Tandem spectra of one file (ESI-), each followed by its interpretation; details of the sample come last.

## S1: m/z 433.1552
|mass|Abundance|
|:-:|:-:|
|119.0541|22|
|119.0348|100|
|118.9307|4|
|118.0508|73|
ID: Candidate ion formulas, none certain: C20H25N4O5S-, score 0.17. The spectrum may be mixed. RT 41 s. CE 30.

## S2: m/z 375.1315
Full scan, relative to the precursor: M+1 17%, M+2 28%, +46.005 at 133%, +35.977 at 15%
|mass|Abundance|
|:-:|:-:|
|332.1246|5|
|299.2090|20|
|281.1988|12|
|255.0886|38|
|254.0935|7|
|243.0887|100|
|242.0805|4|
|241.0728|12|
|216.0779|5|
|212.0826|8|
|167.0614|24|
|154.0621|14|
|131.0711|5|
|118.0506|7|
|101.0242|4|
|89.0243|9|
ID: [M-H]- of C17H20N4O6; best candidate, uncertain: Riboflavin, Cc1cc2nc3c(=O)[nH]c(=O)nc-3n(CC(O)C(O)C(O)CO)c2cc1C. Likely class: Pteridines and derivatives. RT 42 s. CE 30.
Chance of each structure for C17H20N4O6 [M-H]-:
- 65% Riboflavin, Cc1cc2nc3c(=O)[nH]c(=O)nc-3n(CC(O)C(O)C(O)CO)c2cc1C
- 8% Cc1ccc2c(nc3c(=O)[nH]c(=O)nc-3n2CC(O)C(O)C(O)CO)c1C
- 5% CC1=CC2=Nc3c([nH]c(=O)[nH]c3=O)N(C3OC(CO)C(O)C3O)C2C=C1C
- 5% Cc1cc(CC(O)C(O)C(O)CO)c2nc3[nH]c(=O)[nH]c(=O)c3nc2c1C
- 4% Cc1ccc2nc3c(=O)[nH]c(=O)nc-3n(CC(O)C(O)C(O)CO)c2c1C
- 13% none of these
Assigned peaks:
- 332.1246 = C16H18N3O5- loss of HNCO
- 254.0935 = C14H12N3O2-
- 243.0887 = C12H11N4O2-
- 216.0779 = C11H10N3O2-
- 212.0826 = C12H10N3O-
- 167.0614 = C11H7N2-
- 154.0621 = C6H8N3O2-
- 131.0711 = C6H11O3-
- 118.0506 = C4H8NO3-
- 101.0242 = C4H5O3-
- 89.0243 = C3H5O3-

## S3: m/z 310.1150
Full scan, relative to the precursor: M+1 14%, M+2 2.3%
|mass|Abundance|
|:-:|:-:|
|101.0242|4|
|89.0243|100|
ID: Tentative composition C11H20NO9-. RT 41 s. CE 30.
Assigned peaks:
- 101.0242 = C4H5O3-
- 89.0243 = C3H5O3-

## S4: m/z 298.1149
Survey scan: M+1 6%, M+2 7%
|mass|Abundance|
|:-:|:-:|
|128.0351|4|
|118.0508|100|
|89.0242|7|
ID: Losses from the precursor: C6H12O6 to 118.0508. Candidate ion formulas, none certain: C10H20NO9-, score 0.84. Assuming C10H20NO9-: fragment formulas: 128.0351 C5H6NO3-, 118.0508 C4H8NO3-, 89.0242 C3H5O3-. RT 41 s. CE 30.

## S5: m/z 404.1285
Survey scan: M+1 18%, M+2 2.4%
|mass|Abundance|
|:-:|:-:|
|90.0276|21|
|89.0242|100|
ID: Tentative composition C17H23O11-. The selected precursor is its M+1 isotope peak. RT 41 s. CE 30.

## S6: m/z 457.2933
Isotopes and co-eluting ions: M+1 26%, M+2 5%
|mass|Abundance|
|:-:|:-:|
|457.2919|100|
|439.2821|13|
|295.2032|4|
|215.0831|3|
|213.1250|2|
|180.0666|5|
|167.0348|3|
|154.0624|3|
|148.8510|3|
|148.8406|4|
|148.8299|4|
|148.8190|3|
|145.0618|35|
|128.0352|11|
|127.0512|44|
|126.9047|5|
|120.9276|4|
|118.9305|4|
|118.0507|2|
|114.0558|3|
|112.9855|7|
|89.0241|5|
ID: Tentative composition C23H41N2O7-. RT 40 s. CE 30.
Chance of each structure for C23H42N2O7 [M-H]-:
- 12% NC(=O)CCC(NC(=O)CCCCCCCCC(O)CCCCCCCC(=O)O)C(=O)O (in silico)
- 88% none of these
Assigned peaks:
- 457.2919 = C23H41N2O7- precursor
- 439.2821 = C23H39N2O6- loss of H2O
- 295.2032 = C16H27N2O3-
- 215.0831 = C12H11N2O2-
- 213.1250 = C10H17N2O3-
- 180.0666 = C9H10NO3-
- 167.0348 = C8H7O4-
- 145.0618 = C5H9N2O3-
- 128.0352 = C5H6NO3-
- 127.0512 = C5H7N2O2-
- 118.0507 = C4H8NO3-
- 114.0558 = C5H8NO2-
- 89.0241 = C3H5O3-

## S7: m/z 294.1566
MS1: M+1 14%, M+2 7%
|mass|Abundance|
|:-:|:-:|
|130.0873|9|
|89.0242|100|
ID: Candidate ion formulas, none certain: C12H24NO7-, score 0.72. Assuming C12H24NO7-: fragment formulas: 130.0873 C6H12NO2-, 89.0242 C3H5O3-. RT 43 s. CE 30.

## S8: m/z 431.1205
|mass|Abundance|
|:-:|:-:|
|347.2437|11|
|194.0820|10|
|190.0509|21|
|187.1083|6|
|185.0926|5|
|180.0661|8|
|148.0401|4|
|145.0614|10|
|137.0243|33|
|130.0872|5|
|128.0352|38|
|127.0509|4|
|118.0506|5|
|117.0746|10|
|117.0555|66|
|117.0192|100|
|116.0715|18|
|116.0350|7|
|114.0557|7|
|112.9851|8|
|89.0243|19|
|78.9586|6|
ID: Tentative composition C18H23O12-. The spectrum may be mixed. RT 40 s. CE 30.
Assigned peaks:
- 137.0243 = C7H5O3-
- 117.0555 = C5H9O3-
- 117.0192 = C4H5O4-
- 89.0243 = C3H5O3-

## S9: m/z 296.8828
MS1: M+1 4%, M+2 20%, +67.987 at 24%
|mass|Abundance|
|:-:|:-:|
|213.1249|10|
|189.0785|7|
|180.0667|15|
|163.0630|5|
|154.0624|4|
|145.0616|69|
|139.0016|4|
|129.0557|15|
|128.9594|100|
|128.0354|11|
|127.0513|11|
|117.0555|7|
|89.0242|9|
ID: No confident match or formula. RT 42 s. CE 30.

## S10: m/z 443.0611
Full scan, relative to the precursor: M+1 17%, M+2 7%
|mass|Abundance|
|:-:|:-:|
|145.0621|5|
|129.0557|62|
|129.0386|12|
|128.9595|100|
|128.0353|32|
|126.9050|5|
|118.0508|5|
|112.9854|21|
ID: Candidate ion formulas, none certain: C17H19N2O8S2-, score 0.13. RT 40 s. CE 30.

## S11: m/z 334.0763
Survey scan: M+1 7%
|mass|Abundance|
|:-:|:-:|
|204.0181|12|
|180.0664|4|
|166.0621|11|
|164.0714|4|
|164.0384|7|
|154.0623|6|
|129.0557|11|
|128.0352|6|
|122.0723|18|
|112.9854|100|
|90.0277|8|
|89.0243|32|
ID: Tentative composition C10H17NNaO10-. This ion alone may not settle the call. RT 39 s. CE 30.
Assigned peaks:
- 180.0664 = C9H10NO3-
- 164.0714 = C9H10NO2-
- 129.0557 = C6H9O3-
- 128.0352 = C5H6NO3-
- 112.9854 = C2H2NaO4-
- 89.0243 = C3H5O3-

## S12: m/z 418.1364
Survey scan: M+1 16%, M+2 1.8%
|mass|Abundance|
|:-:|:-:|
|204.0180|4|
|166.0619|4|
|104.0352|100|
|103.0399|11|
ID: Unassigned. RT 42 s. CE 30.

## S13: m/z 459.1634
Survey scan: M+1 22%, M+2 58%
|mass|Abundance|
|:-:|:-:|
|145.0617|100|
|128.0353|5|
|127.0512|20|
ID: Candidate ion formulas, none certain: C19H27N2O11-, score 0.60. The first would be C19H28N2O11 as [M-H]-. Assuming C19H27N2O11-: peaks explained: 145.0617 C5H9N2O3-, 128.0353 C5H6NO3-, 127.0512 C5H7N2O2-. RT 40 s. CE 30.

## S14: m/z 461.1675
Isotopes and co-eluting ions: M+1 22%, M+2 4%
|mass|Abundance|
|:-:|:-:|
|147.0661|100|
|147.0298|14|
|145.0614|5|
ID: [M+HCOO]- of C19H28O10; a weak lead is CCC(C)(O)C(O)C(=O)OCc1ccc(OC2OC(CO)C(O)C(O)C2O)cc1 or something close to it. RT 41 s. CE 30.
Chance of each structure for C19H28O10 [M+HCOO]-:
- 19% CCC(C)(O)C(O)C(=O)OCc1ccc(OC2OC(CO)C(O)C(O)C2O)cc1
- 81% none of these
Assigned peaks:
- 147.0661 = C6H11O4-
- 147.0298 = C5H7O5-

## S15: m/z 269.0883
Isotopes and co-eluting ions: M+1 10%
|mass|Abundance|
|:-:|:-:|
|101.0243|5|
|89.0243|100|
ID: Tentative composition C9H17O9-. A better scan would help confirm this. RT 41 s. CE 30.
Assigned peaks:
- 101.0243 = C4H5O3-
- 89.0243 = C3H5O3-

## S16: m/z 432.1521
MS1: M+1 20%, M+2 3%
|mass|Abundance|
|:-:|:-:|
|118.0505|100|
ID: Tentative composition C18H26NO11-. RT 40 s. CE 30.
Assigned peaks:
- 118.0505 = C4H8NO3-

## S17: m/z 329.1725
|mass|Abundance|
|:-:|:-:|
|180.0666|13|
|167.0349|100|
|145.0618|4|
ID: Tentative composition C18H26NaO4-. This ion alone may not settle the call. The spectrum may be mixed. RT 40 s. CE 30.
Assigned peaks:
- 167.0349 = C8H7O4-

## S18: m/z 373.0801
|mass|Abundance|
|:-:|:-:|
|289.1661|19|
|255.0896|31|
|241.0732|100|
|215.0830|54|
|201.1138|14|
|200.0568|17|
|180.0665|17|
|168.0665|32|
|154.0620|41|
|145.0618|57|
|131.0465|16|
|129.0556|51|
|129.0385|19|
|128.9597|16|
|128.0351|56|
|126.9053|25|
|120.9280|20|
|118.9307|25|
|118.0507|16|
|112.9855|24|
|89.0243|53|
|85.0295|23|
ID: Candidate ion formulas, none certain: C16H13N4O7-, score 0.10. The spectrum may be mixed. RT 40 s. CE 30.

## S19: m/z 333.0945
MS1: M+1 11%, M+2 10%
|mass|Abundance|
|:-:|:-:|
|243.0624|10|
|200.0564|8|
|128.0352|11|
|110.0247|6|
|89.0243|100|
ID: Tentative composition C12H17N2O9-. RT 41 s. CE 30.
Assigned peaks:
- 243.0624 = C9H11N2O6- loss of C3H6O3
- 200.0564 = C8H10NO5-
- 128.0352 = C5H6NO3-
- 110.0247 = C5H4NO2-
- 89.0243 = C3H5O3-

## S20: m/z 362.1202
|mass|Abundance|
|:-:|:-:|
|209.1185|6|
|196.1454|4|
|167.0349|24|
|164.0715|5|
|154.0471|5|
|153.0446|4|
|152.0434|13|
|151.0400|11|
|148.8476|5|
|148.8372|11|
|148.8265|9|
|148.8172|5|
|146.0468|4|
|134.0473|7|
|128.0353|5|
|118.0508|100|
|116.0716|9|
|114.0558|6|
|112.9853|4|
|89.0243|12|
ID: Tentative composition C11H25NO10P-. This ion alone may not settle the call. The spectrum may be mixed. RT 42 s. CE 30.
Assigned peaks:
- 167.0349 = C8H7O4-
- 164.0715 = C9H10NO2-
- 151.0400 = C8H7O3-
- 146.0468 = C5H8NO4-
- 128.0353 = C5H6NO3-
- 118.0508 = C4H8NO3-
- 116.0716 = C5H10NO2-
- 114.0558 = C5H8NO2-
- 89.0243 = C3H5O3-

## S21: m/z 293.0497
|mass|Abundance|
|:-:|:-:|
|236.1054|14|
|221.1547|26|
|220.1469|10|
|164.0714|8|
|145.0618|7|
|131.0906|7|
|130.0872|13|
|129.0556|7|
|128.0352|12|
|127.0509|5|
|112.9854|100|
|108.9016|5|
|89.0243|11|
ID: Losses from the precursor: C6H12O6 to 112.9854. The spectrum may be mixed. RT 40 s. CE 30.

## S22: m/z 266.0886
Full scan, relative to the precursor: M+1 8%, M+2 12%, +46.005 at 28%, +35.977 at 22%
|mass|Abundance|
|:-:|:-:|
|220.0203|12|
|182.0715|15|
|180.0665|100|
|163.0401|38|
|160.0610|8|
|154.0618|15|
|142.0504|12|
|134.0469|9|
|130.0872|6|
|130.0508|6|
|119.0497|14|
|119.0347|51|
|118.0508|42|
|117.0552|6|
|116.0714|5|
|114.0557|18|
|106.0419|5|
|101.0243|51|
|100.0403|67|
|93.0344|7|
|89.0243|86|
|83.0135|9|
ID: Tentative composition C9H16NO8-. RT 42 s. CE 30.
Assigned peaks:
- 160.0610 = C6H10NO4-
- 142.0504 = C6H8NO3-
- 134.0469 = C4H8NO4-
- 130.0872 = C6H12NO2-
- 130.0508 = C5H8NO3-
- 119.0497 = C8H7O-
- 119.0347 = C4H7O4-
- 118.0508 = C4H8NO3-
- 117.0552 = C5H9O3-
- 116.0714 = C5H10NO2-
- 114.0557 = C5H8NO2-
- 101.0243 = C4H5O3-
- 100.0403 = C4H6NO2-
- 93.0344 = C6H5O-
- 89.0243 = C3H5O3-
- 83.0135 = C4H3O2-

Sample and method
Organism: Helicoverpa armigera
Instrument: Thermo Fusion Tribrid Orbitrap
Study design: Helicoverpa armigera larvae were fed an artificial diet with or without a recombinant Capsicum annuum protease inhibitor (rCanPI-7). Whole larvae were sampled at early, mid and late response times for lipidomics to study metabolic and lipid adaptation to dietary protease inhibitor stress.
Medium: artificial diet
Method: negative mode
Treatment: artificial diet (control)
Material: whole larvae
Time: late response (48 h)
Title: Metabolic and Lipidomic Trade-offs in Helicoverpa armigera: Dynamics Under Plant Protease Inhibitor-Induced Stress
